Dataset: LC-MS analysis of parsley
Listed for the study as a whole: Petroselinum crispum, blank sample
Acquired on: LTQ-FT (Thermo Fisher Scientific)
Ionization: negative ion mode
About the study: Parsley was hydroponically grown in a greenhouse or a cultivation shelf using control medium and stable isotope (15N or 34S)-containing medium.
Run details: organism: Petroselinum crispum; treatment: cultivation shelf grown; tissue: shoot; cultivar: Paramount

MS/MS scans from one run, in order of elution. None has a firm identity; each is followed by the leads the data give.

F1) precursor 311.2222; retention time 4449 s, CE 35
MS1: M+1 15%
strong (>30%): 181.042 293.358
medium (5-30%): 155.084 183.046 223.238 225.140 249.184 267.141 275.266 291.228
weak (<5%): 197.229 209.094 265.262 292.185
Tentative composition C18H31O4-. Some main peaks are unassigned, so the spectrum may be mixed.

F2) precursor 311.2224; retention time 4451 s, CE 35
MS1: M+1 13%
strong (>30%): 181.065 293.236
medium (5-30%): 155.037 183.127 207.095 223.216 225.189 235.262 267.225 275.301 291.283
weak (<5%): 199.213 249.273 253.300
Tentative composition C18H31O4-. Some main peaks are unassigned, so the spectrum may be mixed.

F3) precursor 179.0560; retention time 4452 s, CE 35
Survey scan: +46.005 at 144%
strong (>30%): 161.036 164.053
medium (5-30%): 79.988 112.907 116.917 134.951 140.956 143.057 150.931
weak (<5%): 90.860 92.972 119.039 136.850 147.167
Tentative composition C6H11O6-. Some main peaks are unassigned, so the spectrum may be mixed.

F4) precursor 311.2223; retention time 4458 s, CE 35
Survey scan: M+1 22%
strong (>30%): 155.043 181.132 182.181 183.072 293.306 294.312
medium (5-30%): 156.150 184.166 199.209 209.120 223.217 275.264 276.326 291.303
Tentative composition C18H31O4-. Some main peaks are unassigned, so the spectrum may be mixed.

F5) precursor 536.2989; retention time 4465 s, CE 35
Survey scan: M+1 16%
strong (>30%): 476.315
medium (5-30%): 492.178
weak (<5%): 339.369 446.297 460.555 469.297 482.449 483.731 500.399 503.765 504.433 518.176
Candidate ion formulas, none certain: C25H47NO9P- 0.65. If right, neutral C25H48NO9P, [M-H]-. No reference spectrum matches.

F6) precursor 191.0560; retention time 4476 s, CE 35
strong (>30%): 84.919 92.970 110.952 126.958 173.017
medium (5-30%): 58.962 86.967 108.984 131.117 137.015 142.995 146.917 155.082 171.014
Tentative composition C7H11O6-. Some main peaks are unassigned, so the spectrum may be mixed.

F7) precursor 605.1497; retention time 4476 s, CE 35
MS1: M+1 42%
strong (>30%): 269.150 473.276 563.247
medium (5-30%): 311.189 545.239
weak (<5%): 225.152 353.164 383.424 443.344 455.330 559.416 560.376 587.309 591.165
Tentative composition C28H29O15-. This scan alone may not settle the call. Some main peaks are unassigned, so the spectrum may be mixed.

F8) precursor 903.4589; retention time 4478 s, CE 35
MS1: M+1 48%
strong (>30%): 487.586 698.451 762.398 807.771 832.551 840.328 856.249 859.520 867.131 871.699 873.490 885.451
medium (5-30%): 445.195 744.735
Mass differences fit H2O to 885.451. Tentative composition C44H71O19-. Some main peaks are unassigned, so the spectrum may be mixed.

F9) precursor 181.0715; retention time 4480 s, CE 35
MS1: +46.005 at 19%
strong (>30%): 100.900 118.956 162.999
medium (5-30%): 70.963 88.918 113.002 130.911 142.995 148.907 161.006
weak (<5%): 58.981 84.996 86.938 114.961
Tentative composition C6H13O6-. Some main peaks are unassigned, so the spectrum may be mixed.

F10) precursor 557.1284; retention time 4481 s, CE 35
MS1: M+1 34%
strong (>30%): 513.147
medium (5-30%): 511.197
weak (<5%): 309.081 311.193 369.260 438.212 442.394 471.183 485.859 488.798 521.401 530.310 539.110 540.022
Candidate ion formulas, none certain: C31H27O6P2- 0.13. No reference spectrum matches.

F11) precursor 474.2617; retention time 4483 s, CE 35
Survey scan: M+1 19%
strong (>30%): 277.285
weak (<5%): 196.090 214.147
Tentative composition C23H41NO7P-. This scan alone may not settle the call.

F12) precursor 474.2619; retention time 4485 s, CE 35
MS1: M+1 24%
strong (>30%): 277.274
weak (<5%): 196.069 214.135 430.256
Tentative composition C23H41NO7P-. This scan alone may not settle the call.

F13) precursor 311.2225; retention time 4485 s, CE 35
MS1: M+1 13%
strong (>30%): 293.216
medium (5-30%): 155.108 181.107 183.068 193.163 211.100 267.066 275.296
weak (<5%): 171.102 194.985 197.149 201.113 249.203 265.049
Ion C18H31O4-, likely [M-H]- of C18H32O4; structure open.

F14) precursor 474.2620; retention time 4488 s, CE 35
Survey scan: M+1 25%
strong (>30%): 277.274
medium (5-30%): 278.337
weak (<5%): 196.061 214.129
Tentative composition C23H41NO7P-. This scan alone may not settle the call.

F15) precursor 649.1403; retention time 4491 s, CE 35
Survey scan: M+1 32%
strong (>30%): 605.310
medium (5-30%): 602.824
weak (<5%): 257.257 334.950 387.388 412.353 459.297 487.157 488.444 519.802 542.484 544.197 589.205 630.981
Tentative composition C29H29O17-. This scan alone may not settle the call. Some main peaks are unassigned, so the spectrum may be mixed.

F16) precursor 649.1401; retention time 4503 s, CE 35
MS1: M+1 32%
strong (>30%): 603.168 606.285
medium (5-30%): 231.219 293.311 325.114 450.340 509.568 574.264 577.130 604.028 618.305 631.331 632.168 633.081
Tentative composition C29H29O17-. This scan alone may not settle the call. Some main peaks are unassigned, so the spectrum may be mixed.

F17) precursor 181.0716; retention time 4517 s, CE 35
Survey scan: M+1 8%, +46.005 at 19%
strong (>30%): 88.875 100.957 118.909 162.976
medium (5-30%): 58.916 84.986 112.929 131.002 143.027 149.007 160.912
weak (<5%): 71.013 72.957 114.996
Tentative composition C6H13O6-. Some main peaks are unassigned, so the spectrum may be mixed.

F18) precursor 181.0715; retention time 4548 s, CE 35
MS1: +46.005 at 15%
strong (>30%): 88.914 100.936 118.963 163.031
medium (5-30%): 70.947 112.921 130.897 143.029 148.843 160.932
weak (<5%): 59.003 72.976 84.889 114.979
Tentative composition C6H13O6-. This scan alone may not settle the call. Some main peaks are unassigned, so the spectrum may be mixed.

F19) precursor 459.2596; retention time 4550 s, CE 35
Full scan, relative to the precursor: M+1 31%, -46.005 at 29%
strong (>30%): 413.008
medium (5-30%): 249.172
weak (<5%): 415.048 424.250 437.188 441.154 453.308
Tentative composition C23H39O9-. Some main peaks are unassigned, so the spectrum may be mixed.

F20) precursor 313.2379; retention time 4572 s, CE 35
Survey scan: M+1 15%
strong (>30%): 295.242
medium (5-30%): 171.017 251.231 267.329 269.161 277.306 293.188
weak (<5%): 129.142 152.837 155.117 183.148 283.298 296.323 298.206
Tentative composition C18H33O4-. Some main peaks are unassigned, so the spectrum may be mixed.

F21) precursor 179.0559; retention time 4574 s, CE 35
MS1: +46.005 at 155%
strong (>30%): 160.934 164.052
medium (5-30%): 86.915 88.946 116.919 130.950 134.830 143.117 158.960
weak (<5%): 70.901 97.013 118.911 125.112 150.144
Tentative composition C6H11O6-. Some main peaks are unassigned, so the spectrum may be mixed.

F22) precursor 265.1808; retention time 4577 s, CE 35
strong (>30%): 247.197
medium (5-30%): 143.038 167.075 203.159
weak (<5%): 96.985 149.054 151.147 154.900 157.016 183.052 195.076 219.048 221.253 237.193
Tentative composition C16H25O3-. Some main peaks are unassigned, so the spectrum may be mixed.

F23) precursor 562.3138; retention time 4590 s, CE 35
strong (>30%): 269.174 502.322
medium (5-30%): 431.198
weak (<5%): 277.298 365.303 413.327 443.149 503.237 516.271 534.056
Tentative composition C27H49NO9P-. This scan alone may not settle the call. Some main peaks are unassigned, so the spectrum may be mixed. The spectrum may be mixed.

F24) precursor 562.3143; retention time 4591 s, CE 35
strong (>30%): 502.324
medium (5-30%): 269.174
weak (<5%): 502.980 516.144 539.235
Tentative composition C27H49NO9P-. This scan alone may not settle the call. Some main peaks are unassigned, so the spectrum may be mixed. The spectrum may be mixed.

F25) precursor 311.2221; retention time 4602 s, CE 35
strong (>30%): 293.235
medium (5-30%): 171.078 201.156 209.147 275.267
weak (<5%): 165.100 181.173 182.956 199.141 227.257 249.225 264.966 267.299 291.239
Tentative composition C18H31O4-. Some main peaks are unassigned, so the spectrum may be mixed.

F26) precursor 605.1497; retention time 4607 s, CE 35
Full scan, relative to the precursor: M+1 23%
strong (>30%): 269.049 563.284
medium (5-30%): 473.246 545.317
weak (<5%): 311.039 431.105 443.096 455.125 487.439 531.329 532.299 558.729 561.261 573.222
Tentative composition C28H29O15-. This scan alone may not settle the call. Some main peaks are unassigned, so the spectrum may be mixed.

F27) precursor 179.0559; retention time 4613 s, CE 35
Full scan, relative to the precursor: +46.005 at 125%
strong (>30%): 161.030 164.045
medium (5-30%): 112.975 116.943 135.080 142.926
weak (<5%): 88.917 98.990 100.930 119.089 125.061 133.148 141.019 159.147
Tentative composition C6H11O6-. Some main peaks are unassigned, so the spectrum may be mixed.

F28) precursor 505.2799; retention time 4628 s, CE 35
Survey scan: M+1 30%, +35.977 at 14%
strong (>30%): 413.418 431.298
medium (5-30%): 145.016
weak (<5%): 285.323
Tentative composition C28H41O8-. This scan alone may not settle the call. Some main peaks are unassigned, so the spectrum may be mixed.

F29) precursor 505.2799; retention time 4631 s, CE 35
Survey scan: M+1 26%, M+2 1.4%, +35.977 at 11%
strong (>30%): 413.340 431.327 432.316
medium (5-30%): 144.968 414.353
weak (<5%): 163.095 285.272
Tentative composition C28H41O8-. This scan alone may not settle the call. Some main peaks are unassigned, so the spectrum may be mixed.
